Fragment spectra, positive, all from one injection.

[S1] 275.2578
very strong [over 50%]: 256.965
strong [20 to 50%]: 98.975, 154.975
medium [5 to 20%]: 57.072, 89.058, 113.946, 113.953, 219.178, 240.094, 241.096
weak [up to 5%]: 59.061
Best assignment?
Tentative composition C16H35O3+. This ion alone may not settle the call. tR 1.9 min.

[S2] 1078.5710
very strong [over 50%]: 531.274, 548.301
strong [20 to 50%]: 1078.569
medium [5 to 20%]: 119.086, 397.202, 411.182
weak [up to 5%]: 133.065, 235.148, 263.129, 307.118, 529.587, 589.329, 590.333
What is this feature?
Tentative composition C66H80NO12+. This ion alone may not settle the call. Much of the strong signal is not assigned to this ion. tR 2.1 min.

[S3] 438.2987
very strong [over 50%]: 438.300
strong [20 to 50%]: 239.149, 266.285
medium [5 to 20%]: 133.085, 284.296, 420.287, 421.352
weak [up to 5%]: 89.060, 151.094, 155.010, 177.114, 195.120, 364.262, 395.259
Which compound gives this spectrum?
Tentative composition C21H45NO6P+. tR 2.0 min.
Peak formulas, by exact mass: 438.300 C21H45NO6P+ precursor; 420.287 C21H43NO5P+ loss of H2O; 364.262 C18H39NO4P+ loss of C3H6O2; 284.296 C18H38NO+; 266.285 C18H36N+; 155.010 C3H8O5P+

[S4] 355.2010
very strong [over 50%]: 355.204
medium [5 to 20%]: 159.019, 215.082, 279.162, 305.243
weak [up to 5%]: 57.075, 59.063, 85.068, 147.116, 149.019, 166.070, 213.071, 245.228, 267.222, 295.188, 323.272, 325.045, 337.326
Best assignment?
By mass alone: 147.116 C11H15+. No formula scored well. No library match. tR 2.0 min.

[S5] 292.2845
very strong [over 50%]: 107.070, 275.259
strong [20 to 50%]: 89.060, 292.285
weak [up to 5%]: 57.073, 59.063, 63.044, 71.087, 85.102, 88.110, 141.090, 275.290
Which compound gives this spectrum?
[M+NH4]+ of C16H34O3; a weak lead is 2-(2-dodecoxyethoxy)ethanol, CCCCCCCCCCCCOCCOCCO or something close to it. tR 1.9 min.
Peak formulas, by exact mass: 292.285 C16H38NO3+ precursor; 275.259 C16H35O3+ loss of NH3; 107.070 C4H11O3+
Structure candidates for C16H34O3 [M+NH4]+, most likely first: 2-(2-dodecoxyethoxy)ethanol, CCCCCCCCCCCCOCCOCCO 0.69; not listed 0.31

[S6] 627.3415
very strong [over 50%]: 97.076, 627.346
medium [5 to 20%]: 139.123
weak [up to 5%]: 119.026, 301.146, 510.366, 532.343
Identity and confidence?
By mass alone: 139.123 C8H15N2+, 97.076 C5H9N2+. No formula scored well. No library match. tR 2.1 min.

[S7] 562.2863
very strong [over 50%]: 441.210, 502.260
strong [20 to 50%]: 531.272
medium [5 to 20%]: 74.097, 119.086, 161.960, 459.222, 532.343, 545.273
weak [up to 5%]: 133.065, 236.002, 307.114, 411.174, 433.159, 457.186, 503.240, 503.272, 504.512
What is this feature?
By mass alone: 119.086 C9H11+, 74.097 C4H12N+. No formula scored well. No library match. tR 2.1 min.

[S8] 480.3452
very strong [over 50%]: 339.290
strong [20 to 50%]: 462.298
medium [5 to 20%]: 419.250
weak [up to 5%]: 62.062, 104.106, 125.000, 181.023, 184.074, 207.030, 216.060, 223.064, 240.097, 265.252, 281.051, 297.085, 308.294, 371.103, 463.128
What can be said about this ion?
Tentative composition C24H51NO6P+. tR 2.0 min.
Peak formulas, by exact mass: 339.290 C21H39O3+; 308.294 C20H38NO+

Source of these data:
Sample origin: Mus musculus
Time: 16 weeks of age
Strain: C57BL/6
Treatment: high-fat diet plus streptozotocin
Material: sciatic nerve
Title: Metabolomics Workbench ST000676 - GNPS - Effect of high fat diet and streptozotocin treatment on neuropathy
